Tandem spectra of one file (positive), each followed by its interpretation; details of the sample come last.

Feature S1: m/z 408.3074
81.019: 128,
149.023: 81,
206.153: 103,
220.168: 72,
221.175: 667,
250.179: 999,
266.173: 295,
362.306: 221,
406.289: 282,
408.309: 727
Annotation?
Tentative formulas, best first: C24H42NO4+ (score 0.14, explains 58%). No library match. Eluted at 188 s.

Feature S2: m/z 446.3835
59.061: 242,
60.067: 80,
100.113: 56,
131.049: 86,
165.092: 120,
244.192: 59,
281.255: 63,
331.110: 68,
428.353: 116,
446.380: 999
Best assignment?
Small ions: 100.113 C6H14N+, 59.061 C2H7N2+. Formula: undetermined. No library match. Eluted at 189 s.

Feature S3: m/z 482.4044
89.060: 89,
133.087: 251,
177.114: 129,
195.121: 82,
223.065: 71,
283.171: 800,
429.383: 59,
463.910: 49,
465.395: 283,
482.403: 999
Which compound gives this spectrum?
Ion formula C25H56NO7+; adduct and structure open. A better scan would help confirm this. Eluted at 190 s.

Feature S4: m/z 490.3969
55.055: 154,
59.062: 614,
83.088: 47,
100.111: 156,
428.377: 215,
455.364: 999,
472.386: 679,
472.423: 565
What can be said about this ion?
Losses from the precursor: H2O + NH3 to 455.364. Small ions: 55.055 C4H7+. Formula: undetermined. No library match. Eluted at 200 s.

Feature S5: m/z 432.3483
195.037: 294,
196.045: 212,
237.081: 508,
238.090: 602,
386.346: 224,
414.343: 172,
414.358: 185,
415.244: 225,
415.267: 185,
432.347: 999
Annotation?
Losses from the precursor: CH2O2 to 386.346. Formula: undetermined. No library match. Eluted at 203 s.

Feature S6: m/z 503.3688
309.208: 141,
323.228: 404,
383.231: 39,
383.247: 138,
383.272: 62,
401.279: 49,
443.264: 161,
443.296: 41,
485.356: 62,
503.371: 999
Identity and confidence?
Ion formula C29H52NaO5+; adduct and structure open. This ion alone may not settle the call. Eluted at 204 s.

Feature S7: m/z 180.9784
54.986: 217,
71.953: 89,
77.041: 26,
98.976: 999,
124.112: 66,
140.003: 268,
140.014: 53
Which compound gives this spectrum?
Reads as inorganic or metal-containing ion. Eluted at 205 s.

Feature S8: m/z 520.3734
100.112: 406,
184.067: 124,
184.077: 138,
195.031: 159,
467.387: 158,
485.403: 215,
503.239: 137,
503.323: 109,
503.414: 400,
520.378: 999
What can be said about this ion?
Small ions: 100.112 C6H14N+. Formula: undetermined. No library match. Eluted at 205 s.

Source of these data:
Species: Homo sapiens
Study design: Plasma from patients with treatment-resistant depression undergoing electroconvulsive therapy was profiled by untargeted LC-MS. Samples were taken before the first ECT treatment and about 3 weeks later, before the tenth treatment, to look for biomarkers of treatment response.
Time: about 3 weeks, before tenth ECT
Clinical group: treatment-resistant depression
Material: blood plasma
Treatment: electroconvulsive therapy
Method: QTOF positive mode
Data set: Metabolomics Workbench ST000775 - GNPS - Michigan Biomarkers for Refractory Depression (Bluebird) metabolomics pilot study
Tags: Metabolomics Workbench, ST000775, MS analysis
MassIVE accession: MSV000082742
